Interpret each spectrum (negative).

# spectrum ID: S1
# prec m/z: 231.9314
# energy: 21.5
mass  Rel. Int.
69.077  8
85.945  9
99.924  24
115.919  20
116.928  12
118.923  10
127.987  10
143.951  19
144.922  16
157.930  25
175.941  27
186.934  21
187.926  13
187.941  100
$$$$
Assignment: Likely inorganic or metal-containing ion. (p = 0.80). Retention time: 3.3 min.

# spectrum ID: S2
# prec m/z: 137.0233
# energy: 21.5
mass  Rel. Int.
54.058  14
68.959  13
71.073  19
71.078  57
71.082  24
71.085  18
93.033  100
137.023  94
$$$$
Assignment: Mass differences fit CO2 to 93.033. The spectrum may be mixed. Retention time: 3.3 min.

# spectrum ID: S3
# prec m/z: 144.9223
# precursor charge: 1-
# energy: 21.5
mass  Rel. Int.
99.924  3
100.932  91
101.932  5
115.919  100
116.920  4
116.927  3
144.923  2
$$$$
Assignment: Likely inorganic or metal-containing ion. (p = 0.80). Retention time: 3.3 min.

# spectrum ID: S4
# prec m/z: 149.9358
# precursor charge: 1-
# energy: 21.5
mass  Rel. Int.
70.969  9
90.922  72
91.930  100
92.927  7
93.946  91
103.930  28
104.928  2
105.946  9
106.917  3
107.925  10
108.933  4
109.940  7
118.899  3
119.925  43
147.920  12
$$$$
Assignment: Likely inorganic or metal-containing ion. (p = 0.80). Retention time: 3.3 min.

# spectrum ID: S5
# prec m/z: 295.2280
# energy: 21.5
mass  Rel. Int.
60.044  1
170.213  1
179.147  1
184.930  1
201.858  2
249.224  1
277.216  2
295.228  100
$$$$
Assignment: Ion formula probably C18H31O3-. Retention time: 3.3 min.

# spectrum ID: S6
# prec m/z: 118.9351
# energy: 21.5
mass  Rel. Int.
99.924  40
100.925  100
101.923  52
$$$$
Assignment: Likely inorganic or metal-containing ion. This scan alone may not settle the call. (p = 0.78) The spectrum may be mixed. Retention time: 3.3 min.

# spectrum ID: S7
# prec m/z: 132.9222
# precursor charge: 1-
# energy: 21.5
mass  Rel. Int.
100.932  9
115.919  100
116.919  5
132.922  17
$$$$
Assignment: Likely inorganic or metal-containing ion. This scan alone may not settle the call. (p = 0.78). Retention time: 3.4 min.

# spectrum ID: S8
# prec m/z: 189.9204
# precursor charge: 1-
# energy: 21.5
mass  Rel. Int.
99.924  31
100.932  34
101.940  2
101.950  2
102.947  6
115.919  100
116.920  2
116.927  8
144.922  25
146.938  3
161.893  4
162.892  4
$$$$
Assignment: Likely inorganic or metal-containing ion. (p = 0.80). Retention time: 3.4 min.

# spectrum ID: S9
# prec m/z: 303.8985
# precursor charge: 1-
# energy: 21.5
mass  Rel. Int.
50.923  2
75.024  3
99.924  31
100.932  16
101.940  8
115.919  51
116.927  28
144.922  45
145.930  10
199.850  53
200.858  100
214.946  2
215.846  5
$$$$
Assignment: Likely inorganic or metal-containing ion. (p = 0.80). Retention time: 3.4 min.

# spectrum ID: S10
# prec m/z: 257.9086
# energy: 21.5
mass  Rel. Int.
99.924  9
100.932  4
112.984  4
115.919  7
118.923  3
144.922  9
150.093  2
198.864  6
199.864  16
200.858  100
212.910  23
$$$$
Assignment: Likely inorganic or metal-containing ion. (p = 0.80). Retention time: 3.4 min.

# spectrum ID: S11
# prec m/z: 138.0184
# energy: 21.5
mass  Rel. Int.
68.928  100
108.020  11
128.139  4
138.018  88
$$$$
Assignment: Likely inorganic or metal-containing ion. This scan alone may not settle the call. (p = 0.78). Retention time: 3.4 min.

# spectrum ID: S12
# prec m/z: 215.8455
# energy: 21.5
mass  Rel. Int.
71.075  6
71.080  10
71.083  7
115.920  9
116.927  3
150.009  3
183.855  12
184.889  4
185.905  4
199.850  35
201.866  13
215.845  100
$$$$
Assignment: Likely inorganic or metal-containing ion. (p = 0.80). Retention time: 3.4 min.

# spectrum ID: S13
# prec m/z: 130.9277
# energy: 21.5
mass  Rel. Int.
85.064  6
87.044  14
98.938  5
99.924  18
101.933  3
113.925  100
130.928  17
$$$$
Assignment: Likely inorganic or metal-containing ion. (p = 0.80). Retention time: 3.4 min.

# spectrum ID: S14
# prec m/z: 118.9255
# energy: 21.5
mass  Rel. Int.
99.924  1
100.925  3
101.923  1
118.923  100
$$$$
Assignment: Likely inorganic or metal-containing ion. (p = 0.80). Retention time: 3.4 min.

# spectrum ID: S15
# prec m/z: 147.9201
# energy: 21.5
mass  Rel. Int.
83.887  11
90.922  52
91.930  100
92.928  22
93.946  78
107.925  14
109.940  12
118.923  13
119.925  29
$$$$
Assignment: Likely inorganic or metal-containing ion. (p = 0.80). Retention time: 3.4 min.

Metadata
Organism: Solanum lycopersicum
Instrument: Thermo Q Exactive Plus Orbitrap
Preparation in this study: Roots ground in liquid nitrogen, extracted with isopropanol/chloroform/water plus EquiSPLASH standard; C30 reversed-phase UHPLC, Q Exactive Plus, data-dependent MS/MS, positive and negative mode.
Material: roots
Extract: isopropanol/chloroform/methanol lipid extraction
Strain: Moneymaker
Method: C30 reversed phase, negative mode
Treatment: hypoxia (48 h waterlogging)
Title: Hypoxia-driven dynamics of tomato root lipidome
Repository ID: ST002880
